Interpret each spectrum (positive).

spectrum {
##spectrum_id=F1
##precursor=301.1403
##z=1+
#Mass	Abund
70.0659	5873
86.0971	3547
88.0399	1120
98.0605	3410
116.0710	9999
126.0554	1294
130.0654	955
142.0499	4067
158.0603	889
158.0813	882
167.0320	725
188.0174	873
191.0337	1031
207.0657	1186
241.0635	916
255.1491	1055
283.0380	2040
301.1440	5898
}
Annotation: Precursor loses C8H13NO5 to 98.0605. Small ions: 158.0813 C7H12NO3+, 142.0499 C6H8NO3+, 126.0554 C6H8NO2+, 116.0710 C5H10NO2+, 98.0605 C5H8NO+, 88.0399 C3H6NO2+, 86.0971 C5H12N+, 70.0659 C4H8N+. Possible markers: 86.0971 (leucine or isoleucine immonium), 70.0659 (proline immonium). Retention time: 936 s.

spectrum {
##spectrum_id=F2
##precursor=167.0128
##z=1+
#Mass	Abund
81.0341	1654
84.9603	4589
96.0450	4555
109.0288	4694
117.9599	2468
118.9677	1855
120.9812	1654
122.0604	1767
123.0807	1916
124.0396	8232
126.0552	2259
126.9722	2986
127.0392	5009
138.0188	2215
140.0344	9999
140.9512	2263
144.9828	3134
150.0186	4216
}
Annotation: Likely inorganic or metal-containing ion. A better scan would help confirm this. (p = 0.78). Retention time: 936 s.

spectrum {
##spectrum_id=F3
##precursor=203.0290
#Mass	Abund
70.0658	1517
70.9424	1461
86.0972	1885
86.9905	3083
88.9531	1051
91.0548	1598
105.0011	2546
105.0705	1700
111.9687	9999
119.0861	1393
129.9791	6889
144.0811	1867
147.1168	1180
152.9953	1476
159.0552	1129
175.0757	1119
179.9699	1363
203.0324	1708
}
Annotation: No annotation. Retention time: 932 s.

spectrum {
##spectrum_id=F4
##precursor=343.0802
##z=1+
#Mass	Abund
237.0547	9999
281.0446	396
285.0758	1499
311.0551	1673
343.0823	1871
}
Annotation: Ranked ion formulas (unconfirmed): C12H16N4O6P+ (96% of fragment height); C10H19N2O9S+ (92% of fragment height); C13H16ClN4O5+ (92% of fragment height). Precursor loses CH4O to 311.0551. Retention time: 932 s.

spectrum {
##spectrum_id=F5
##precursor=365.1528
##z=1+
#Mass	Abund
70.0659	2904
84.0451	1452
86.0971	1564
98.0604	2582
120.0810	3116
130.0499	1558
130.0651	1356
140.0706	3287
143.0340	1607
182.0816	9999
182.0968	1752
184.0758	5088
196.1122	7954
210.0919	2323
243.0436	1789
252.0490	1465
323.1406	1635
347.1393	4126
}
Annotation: Ranked ion formulas (unconfirmed): C18H25N2O4S+ (78% of fragment height). The first would be C18H24N2O4S as [M+H]+. Under C18H25N2O4S+: main product ions: 252.0490 C15H10NOS+, 243.0436 C9H11N2O4S+, 210.0919 C14H12NO+, 196.1122 C14H14N+, 184.0758 C12H10NO+, 182.0968 C13H12N+, 182.0816 C9H12NO3+, 143.0340 C6H7O4+, 140.0706 C7H10NO2+, 130.0651 C9H8N+, 130.0499 C5H8NO3+, 120.0810 C8H10N+, 98.0604 C5H8NO+, 86.0971 C5H12N+, 84.0451 C4H6NO+, 70.0659 C4H8N+. Retention time: 935 s.

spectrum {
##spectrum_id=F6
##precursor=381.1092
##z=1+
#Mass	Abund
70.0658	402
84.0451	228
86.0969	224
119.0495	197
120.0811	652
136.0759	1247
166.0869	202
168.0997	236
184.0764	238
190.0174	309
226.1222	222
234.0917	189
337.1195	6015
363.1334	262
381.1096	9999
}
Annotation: Precursor loses CO2 to 337.1195. Small ions: 136.0759 C8H10NO+, 120.0811 C8H10N+, 70.0658 C4H8N+. Possible markers: 136.0759 (tyrosine immonium). Retention time: 934 s.

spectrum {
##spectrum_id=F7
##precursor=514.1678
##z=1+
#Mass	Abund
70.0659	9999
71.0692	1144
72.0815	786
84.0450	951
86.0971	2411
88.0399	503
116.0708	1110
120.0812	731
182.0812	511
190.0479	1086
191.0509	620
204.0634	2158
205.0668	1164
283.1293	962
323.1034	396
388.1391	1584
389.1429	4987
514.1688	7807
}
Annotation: Small ions: 120.0812 C8H10N+, 116.0708 C5H10NO2+, 88.0399 C3H6NO2+, 86.0971 C5H12N+, 84.0450 C4H6NO+, 72.0815 C4H10N+, 70.0659 C4H8N+. Possible markers: 86.0971 (leucine or isoleucine immonium), 70.0659 (proline immonium). Retention time: 933 s.

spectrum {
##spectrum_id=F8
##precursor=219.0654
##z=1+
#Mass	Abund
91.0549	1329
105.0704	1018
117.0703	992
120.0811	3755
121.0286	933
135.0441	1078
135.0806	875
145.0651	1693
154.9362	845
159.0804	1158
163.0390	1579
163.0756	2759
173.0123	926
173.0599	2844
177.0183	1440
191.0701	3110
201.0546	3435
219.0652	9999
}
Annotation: Precursor loses H2O to 201.0546, CO to 191.0701, CH2O2 to 173.0599, C2H2O3 to 145.0651. Small ions: 159.0804 C11H11O+, 117.0703 C9H9+, 105.0704 C8H9+, 91.0549 C7H7+. Possible markers: 91.0549 (benzyl or tropylium). Retention time: 937 s.

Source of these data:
Source given for the study: Streptomyces
MS platform: Q Exactive
Sample metadata: extract: methanol; genotype: wild type
Data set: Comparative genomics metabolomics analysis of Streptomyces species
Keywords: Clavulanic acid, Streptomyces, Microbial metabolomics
